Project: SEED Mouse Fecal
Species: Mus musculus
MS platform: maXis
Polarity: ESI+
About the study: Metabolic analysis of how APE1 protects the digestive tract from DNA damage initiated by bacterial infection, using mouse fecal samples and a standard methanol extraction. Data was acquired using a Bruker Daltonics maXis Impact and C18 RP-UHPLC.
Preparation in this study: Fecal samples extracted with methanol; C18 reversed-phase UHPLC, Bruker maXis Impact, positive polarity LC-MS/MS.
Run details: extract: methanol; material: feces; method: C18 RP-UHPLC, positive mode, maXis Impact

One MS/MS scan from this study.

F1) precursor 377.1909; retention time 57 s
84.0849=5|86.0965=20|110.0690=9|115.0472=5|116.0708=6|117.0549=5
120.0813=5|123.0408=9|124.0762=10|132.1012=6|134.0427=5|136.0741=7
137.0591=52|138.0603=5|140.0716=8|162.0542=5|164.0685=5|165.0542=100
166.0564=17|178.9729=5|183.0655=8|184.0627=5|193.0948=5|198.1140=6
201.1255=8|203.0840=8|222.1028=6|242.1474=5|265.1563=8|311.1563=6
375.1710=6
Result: Low-mass fragments fit 116.0708 C5H10NO2+, 86.0965 C5H12N+. Formula: undetermined. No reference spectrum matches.
